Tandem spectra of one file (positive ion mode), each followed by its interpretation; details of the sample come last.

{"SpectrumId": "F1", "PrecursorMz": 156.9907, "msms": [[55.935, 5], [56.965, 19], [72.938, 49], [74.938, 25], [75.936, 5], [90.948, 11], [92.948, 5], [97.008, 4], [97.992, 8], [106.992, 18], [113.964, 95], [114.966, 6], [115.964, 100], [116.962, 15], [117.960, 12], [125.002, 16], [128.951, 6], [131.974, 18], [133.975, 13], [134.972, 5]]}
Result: Reads as inorganic or metal-containing ion. Retention time: 1295 s.

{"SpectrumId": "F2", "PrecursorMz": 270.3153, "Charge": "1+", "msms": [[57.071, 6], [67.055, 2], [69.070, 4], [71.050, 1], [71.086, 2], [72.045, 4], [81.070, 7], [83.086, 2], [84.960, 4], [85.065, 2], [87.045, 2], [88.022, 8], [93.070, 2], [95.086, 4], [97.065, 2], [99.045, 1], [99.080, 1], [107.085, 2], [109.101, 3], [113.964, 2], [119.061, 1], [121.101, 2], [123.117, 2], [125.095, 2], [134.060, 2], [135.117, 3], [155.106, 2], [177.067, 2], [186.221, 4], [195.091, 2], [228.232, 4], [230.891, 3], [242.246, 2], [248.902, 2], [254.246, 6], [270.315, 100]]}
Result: Ion formula probably C18H40N+. Retention time: 1295 s.

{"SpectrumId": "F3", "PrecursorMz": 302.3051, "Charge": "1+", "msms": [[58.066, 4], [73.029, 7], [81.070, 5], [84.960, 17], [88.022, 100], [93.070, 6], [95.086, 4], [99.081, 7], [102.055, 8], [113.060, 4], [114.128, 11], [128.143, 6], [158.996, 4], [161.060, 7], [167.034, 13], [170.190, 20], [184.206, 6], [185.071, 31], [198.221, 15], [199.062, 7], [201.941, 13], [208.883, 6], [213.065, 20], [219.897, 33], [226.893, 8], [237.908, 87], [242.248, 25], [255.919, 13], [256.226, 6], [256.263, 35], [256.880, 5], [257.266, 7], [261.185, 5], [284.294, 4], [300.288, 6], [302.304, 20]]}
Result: Ion formula probably C18H40NO2+. Much of the strong signal is not assigned to this ion. Retention time: 1297 s.

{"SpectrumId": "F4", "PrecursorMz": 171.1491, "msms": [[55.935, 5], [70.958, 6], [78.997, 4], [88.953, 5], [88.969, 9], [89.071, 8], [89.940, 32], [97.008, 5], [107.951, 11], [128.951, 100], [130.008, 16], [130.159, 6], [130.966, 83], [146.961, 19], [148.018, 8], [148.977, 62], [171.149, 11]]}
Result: Ion formula probably C9H19N2O+. This spectrum alone may not be enough to confirm it. Much of the strong signal is not assigned to this ion. Retention time: 1298 s.

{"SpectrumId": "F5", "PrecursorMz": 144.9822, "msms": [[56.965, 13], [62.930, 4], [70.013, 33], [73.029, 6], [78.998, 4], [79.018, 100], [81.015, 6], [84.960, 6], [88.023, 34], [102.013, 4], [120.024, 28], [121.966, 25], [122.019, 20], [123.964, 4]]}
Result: No formula scored well. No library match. Retention time: 1299 s.

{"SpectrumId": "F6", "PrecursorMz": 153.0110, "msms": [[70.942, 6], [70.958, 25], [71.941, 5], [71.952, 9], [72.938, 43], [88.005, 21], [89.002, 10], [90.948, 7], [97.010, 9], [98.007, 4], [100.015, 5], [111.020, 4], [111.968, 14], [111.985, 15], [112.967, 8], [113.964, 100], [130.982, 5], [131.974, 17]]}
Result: Reads as inorganic or metal-containing ion. Retention time: 1300 s.

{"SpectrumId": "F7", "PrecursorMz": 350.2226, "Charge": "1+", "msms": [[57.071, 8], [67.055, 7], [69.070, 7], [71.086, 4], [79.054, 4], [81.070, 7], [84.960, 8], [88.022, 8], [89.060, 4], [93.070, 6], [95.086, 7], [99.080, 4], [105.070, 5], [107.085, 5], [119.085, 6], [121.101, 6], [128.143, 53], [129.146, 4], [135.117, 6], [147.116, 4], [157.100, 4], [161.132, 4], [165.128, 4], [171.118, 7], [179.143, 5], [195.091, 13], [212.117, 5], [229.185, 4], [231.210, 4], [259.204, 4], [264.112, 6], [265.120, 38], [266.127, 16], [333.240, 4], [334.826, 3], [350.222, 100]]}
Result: By mass alone: 165.128 C11H17O+, 135.117 C10H15+, 128.143 C8H18N+, 121.101 C9H13+, 119.085 C9H11+, 107.085 C8H11+, 105.070 C8H9+, 99.080 C6H11O+, 95.086 C7H11+, 93.070 C7H9+, 89.060 C4H9O2+, 81.070 C6H9+, 79.054 C6H7+, 69.070 C5H9+, 67.055 C5H7+. No formula scored well. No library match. Retention time: 1300 s.

{"SpectrumId": "F8", "PrecursorMz": 255.1238, "Charge": "1+", "msms": [[57.070, 17, "C4H9+ (C10H6N4O lost)"], [67.055, 9, "C5H7+ (C9H8N4O lost)"], [69.070, 14, "C5H9+ (C9H6N4O lost)"], [71.050, 7, "C4H7O+ (C10H8N4 lost)"], [71.086, 7], [81.070, 13, "C6H9+ (C8H6N4O lost)"], [83.086, 14, "C6H11+ (C8H4N4O lost)"], [84.960, 21], [88.076, 6, "C4H10NO+ (C10H5N3 lost)"], [94.065, 63, "C6H8N+ (C8H7N3O lost)"], [95.085, 15, "C7H11+ (C7H4N4O lost)"], [98.984, 53], [102.091, 9], [105.070, 7, "C8H9+ (C6H6N4O lost)"], [109.101, 11], [118.065, 52, "C8H8N+ (C6H7N3O lost)"], [119.060, 73, "C7H7N2+ (C7H8N2O lost)"], [120.063, 7], [123.117, 11], [133.101, 8, "C10H13+ (C4H2N4O lost)"], [136.075, 15, "C8H10NO+ (C6H5N3 lost)"], [141.000, 8], [162.066, 55, "C8H8N3O+ (C6H7N lost)"], [186.222, 6], [186.922, 7], [195.092, 100, "C13H11N2+ (CH4N2O lost)"], [195.138, 8], [196.094, 12], [212.118, 94, "C13H14N3+ (HNCO lost)"], [213.121, 13], [214.896, 8], [214.918, 6], [232.928, 25], [238.097, 16], [253.157, 6], [255.124, 13, "C14H15N4O+ (precursor)"]]}
Result: Ion formula probably C14H15N4O+. Retention time: 1301 s.

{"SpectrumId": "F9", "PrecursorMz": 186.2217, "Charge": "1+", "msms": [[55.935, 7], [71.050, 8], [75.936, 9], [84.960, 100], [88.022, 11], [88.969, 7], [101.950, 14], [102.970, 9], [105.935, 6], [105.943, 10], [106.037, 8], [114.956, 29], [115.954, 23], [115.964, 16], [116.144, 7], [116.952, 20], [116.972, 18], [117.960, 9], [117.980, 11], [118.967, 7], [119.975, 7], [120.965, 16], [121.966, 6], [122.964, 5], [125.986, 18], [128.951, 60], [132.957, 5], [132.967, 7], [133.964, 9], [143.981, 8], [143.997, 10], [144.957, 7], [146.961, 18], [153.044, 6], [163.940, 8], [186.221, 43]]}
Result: Reads as inorganic or metal-containing ion. Retention time: 1304 s.

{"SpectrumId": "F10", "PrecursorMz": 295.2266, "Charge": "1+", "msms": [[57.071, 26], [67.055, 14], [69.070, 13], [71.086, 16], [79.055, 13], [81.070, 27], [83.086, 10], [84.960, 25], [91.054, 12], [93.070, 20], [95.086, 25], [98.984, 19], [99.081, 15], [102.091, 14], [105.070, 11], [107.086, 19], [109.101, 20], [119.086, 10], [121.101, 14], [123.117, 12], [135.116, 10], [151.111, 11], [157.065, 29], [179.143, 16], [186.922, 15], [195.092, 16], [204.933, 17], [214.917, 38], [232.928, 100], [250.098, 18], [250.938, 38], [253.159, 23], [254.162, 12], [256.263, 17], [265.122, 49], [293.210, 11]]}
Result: Likely formula C18H30O3 ([M+H]+, ion C18H31O3+). Much of the strong signal is not assigned to this ion. Retention time: 1306 s.

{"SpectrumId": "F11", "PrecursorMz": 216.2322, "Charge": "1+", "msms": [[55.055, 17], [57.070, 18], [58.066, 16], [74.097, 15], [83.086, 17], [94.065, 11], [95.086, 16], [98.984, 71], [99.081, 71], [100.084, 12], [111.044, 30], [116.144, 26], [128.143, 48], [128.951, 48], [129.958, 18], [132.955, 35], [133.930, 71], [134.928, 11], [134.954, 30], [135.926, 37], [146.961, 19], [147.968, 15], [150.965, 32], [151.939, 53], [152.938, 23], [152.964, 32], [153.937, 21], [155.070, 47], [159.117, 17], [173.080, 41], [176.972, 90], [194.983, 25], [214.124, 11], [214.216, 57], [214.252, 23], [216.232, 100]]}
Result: Ion formula probably C13H30NO+. This spectrum alone may not be enough to confirm it. Much of the strong signal is not assigned to this ion. Retention time: 1306 s.

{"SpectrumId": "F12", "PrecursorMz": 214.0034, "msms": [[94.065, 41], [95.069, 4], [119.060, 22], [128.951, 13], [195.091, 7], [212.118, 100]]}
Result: No formula scored well. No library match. Retention time: 1308 s.

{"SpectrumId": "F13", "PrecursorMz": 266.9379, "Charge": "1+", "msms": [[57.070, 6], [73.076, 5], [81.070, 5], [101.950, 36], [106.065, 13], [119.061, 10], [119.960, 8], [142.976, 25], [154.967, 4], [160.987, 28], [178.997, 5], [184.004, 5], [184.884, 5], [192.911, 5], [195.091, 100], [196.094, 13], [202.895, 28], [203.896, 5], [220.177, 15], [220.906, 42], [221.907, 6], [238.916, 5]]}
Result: No formula scored well. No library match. Retention time: 1309 s.

{"SpectrumId": "F14", "PrecursorMz": 232.2270, "Charge": "1+", "msms": [[58.066, 21, "C3H8N+ (C10H22O2 lost)"], [81.071, 10, "C6H9+ (C7H21NO2 lost)"], [84.960, 14], [86.097, 19, "C5H12N+ (C8H18O2 lost)"], [95.086, 16, "C7H11+ (C6H19NO2 lost)"], [99.080, 17, "C6H11O+ (C7H19NO lost)"], [100.112, 82, "C6H14N+ (C7H16O2 lost)"], [105.963, 35], [107.960, 22], [109.940, 9], [113.964, 17], [114.127, 13, "C7H16N+ (C6H14O2 lost)"], [128.143, 100, "C8H18N+ (C5H12O2 lost)"], [133.101, 10], [144.138, 10, "C8H18NO+ (C5H12O lost)"], [149.952, 20], [151.950, 18], [157.101, 11], [158.153, 11, "C9H20NO+ (C4H10O lost)"], [167.963, 12], [172.169, 50, "C10H22NO+ (C3H8O lost)"], [174.127, 24], [176.972, 12], [186.185, 96, "C11H24NO+ (C2H6O lost)"], [186.958, 12], [187.188, 13], [190.944, 19], [200.200, 16, "C12H26NO+ (CH4O lost)"], [208.955, 74], [210.950, 16], [214.216, 12, "C13H28NO+ (H2O lost)"], [215.088, 9], [215.107, 9], [226.965, 18], [230.247, 20], [232.226, 49, "C13H30NO2+ (precursor)"]]}
Result: Ion formula probably C13H30NO2+. Retention time: 1310 s.

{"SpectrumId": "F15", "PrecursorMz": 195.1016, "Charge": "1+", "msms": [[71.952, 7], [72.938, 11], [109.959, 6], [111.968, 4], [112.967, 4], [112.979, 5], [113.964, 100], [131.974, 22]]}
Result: Ion formula probably C11H15O3+. Much of the strong signal is not assigned to this ion. Retention time: 1311 s.

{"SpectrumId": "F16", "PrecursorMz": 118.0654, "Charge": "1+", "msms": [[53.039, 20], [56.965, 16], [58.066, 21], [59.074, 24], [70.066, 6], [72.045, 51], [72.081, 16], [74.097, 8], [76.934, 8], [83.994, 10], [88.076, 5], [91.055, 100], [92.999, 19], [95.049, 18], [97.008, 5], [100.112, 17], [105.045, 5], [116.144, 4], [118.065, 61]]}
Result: Composition C8H8N+; not identified further. Retention time: 1311 s.

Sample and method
Organism: Nelumbo nucifera
Mass spectrometer: Q Exactive
Study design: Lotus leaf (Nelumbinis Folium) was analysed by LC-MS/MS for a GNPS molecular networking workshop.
Method: Q Exactive
Material: leaf
Title: Workshop molecular network
Accession: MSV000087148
